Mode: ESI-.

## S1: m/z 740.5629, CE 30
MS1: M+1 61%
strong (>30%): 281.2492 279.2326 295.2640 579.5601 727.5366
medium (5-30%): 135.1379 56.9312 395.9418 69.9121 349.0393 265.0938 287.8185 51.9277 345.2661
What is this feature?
Composition C42H79NO7P-; not identified further. A better scan would help confirm this. Elutes at 22.1 min.

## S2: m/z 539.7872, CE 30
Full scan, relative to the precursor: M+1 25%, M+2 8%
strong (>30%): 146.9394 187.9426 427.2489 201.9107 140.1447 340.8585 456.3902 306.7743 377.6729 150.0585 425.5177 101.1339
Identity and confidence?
Likely inorganic or metal-containing ion. Elutes at 23.0 min.

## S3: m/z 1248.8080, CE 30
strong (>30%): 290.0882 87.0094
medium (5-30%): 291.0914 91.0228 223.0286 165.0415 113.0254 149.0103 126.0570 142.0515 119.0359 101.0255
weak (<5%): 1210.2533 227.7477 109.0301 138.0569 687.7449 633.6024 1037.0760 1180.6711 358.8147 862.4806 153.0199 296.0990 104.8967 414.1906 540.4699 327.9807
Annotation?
Tentative composition C63H111ClN11O12-. Elutes at 21.4 min.
Chance of each structure for C63H111N11O12 [M+Cl]-: Voclosporin, C=CC=CCC(C)C(O)C1C(=O)NC(CC)C(=O)N(C)CC(=O)N(C)C(CC(C)C)C(=O)NC(C(C)C)C(=O)N(C)C(CC(C)C)C(=O)NC(C)C(=O)NC(C)C(=O)N(C)C(CC(C)C)C(=O)N(C)C(CC(C)C)C(=O)N(C)C(C(C)C)C(=O)N1C 0.10; none of these 0.90

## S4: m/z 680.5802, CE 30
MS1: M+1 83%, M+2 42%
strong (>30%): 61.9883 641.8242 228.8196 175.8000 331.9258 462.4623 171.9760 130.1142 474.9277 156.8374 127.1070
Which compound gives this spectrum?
Likely inorganic or metal-containing ion. Elutes at 23.3 min.

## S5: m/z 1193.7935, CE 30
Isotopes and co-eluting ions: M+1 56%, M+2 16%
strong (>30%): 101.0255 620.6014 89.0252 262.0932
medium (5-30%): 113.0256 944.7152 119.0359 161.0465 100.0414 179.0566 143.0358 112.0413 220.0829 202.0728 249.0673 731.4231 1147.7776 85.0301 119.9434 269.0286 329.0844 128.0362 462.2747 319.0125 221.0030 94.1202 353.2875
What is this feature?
Fragments with one fitting formula: 128.0362 C5H6NO3-, 89.0252 C3H5O3-, 85.0301 C4H5O2-. Possible markers: 89.0252 (lactate). No formula scored well. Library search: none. Elutes at 23.5 min.

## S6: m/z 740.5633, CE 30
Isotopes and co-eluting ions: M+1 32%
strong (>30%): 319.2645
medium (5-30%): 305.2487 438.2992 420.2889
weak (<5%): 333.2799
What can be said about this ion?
Tentative formulas, best first: C42H79NO7P- (score 0.45, explains 91%). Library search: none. Elutes at 21.5 min.

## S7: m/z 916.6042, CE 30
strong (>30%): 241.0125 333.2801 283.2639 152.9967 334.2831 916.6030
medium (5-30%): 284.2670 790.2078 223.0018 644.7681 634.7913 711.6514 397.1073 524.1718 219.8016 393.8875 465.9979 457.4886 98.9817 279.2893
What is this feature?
Tentatively the lipid PI 40:3 (C49H89O13P, [M-H]-). The selected precursor is its M+1 isotope peak. Elutes at 21.2 min.

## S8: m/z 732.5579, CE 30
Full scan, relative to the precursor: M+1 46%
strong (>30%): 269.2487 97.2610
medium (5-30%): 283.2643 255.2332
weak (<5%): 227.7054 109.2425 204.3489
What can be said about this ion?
C40H79NO8P-; most likely C40H80NO8P as [M-H]-. No structure assigned. Elutes at 22.8 min.

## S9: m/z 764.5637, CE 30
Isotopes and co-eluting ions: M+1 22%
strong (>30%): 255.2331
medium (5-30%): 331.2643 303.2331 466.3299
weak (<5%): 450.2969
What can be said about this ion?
Likely the lipid PC O-36:5 (C44H80NO7P, [M-H]-). Elutes at 21.6 min.

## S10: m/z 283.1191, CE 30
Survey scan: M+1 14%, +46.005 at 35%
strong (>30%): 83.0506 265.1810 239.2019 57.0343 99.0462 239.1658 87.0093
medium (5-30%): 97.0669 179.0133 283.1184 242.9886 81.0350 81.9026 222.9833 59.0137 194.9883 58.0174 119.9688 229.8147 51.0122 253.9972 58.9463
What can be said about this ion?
Tentative composition C14H19O6-. This spectrum alone may not be enough to confirm it. Elutes at 23.5 min.

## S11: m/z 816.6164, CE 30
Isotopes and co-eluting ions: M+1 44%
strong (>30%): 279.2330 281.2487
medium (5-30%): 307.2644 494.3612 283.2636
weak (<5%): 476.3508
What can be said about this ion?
No formula scored well. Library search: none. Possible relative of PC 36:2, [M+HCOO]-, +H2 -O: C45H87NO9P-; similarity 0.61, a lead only. Elutes at 21.6 min.

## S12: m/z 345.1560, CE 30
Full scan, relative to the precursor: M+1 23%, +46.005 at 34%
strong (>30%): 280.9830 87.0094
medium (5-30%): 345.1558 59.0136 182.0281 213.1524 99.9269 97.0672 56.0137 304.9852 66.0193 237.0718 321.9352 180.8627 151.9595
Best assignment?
Tentative composition C16H25O8-. This spectrum alone may not be enough to confirm it. Much of the strong signal is not assigned to this ion. Elutes at 21.8 min.

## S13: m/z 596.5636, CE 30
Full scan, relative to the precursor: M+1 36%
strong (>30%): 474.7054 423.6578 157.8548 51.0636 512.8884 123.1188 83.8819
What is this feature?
Likely inorganic or metal-containing ion. Elutes at 22.8 min.

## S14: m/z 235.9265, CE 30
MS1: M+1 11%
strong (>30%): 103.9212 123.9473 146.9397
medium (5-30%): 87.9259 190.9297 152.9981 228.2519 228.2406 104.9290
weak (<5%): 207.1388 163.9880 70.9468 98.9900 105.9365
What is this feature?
Likely inorganic or metal-containing ion. Elutes at 21.6 min.

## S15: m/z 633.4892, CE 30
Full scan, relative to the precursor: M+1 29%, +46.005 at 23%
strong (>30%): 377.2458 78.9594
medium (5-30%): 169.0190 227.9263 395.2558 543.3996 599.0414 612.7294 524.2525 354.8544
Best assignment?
Likely the lipid PA O-32:0 (C35H71O7P, [M-H]-). Elutes at 21.5 min.

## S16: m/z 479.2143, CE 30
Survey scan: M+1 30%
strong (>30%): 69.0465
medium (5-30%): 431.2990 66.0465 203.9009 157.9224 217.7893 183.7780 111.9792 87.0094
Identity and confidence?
Fragments with one fitting formula: 87.0094 C3H3O3-, 69.0465 C3H5N2-. Tentative formulas, best first: C22H31N4O8- (score 0.09, explains 37%). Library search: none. Elutes at 23.5 min.

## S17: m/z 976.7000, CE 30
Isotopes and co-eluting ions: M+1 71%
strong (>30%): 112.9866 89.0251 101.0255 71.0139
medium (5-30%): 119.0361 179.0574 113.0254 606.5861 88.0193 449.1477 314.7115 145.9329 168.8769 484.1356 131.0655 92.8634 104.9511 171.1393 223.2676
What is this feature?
Main product ions: 101.0255 C4H5O3-, 89.0251 C3H5O3-, 71.0139 C3H3O2-. Tentative composition C56H99NO10P-. Elutes at 23.0 min.

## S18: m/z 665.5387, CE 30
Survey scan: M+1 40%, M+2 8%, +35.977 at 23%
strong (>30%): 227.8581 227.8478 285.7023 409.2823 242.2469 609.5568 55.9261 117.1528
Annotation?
Likely inorganic or metal-containing ion. Elutes at 22.5 min.

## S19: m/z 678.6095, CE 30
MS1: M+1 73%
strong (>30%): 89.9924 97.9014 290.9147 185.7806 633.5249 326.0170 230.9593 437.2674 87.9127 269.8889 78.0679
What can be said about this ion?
Likely inorganic or metal-containing ion. Elutes at 22.7 min.

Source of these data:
Organism: Homo sapiens
Acquired on: Thermo Q Exactive Orbitrap
Preparation in this study: Cells scraped, lipids extracted with methanol/MTBE/water, upper phase dried; reversed-phase C18 LC on Thermo Q Exactive Orbitrap with positive/negative polarity switching.
Extract: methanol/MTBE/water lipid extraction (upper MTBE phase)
Material: pancreatic cancer cells
Strain: MiaPaCa-2
Sample: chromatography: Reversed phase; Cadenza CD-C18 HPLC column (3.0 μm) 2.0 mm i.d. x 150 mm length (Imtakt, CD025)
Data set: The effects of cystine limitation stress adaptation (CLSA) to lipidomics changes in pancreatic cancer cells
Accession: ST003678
